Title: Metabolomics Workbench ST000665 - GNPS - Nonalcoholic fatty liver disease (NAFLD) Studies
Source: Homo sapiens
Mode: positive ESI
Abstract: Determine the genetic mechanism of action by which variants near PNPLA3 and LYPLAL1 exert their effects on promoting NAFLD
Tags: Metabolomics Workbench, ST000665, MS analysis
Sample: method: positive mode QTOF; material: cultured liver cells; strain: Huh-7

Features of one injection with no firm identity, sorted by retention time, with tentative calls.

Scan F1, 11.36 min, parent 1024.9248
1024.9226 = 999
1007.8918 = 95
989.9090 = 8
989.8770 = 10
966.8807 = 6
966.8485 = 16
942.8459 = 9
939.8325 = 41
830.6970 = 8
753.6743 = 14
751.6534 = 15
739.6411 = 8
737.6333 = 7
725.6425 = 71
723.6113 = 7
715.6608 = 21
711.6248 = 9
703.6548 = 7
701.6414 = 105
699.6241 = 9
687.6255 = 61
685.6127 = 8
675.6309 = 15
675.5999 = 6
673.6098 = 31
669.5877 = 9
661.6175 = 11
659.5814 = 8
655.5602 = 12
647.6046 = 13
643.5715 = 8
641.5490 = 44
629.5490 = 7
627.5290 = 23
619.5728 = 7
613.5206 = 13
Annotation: Tentative composition C66H122NO6+.
Annotated peaks: m/z 1024.9226 precursor; m/z 966.8807 C63H116NO5+ loss of C3H6O; m/z 966.8485 C62H112NO6+ loss of C4H10; m/z 942.8459 C60H112NO6+ loss of C6H10; m/z 753.6743 C50H89O4+; m/z 725.6425 C48H85O4+; m/z 715.6608 C47H87O4+; m/z 701.6414 C46H85O4+; m/z 687.6255 C45H83O4+; m/z 685.6127 C45H81O4+; m/z 675.6309 C44H83O4+; m/z 673.6098 C44H81O4+; m/z 647.6046 C45H77NO+•; m/z 641.5490 C42H73O4+; m/z 629.5490 C41H73O4+; m/z 613.5206 C40H69O4+

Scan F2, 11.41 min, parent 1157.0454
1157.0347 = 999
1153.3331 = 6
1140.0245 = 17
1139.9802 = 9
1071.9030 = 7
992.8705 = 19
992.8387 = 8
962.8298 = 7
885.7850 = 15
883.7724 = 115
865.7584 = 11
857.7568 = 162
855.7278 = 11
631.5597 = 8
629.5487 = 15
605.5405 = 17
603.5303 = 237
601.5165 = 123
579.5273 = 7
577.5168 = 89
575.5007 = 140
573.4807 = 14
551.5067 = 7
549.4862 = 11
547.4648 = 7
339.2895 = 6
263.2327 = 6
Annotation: C73H138NO8+; most likely C73H134O8 as [M+NH4]+. No structure assigned.

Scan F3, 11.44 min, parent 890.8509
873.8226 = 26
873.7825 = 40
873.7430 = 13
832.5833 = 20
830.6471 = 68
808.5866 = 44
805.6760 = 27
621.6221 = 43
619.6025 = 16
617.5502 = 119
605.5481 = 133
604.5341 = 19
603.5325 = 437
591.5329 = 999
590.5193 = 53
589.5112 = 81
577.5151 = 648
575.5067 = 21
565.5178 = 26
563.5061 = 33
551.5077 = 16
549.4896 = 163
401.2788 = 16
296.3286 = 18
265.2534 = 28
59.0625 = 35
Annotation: Tentative composition C57H112NO5+.
Annotated peaks: m/z 621.6221 C41H81O3+; m/z 605.5481 C39H73O4+; m/z 591.5329 C38H71O4+; m/z 549.4896 C35H65O4+
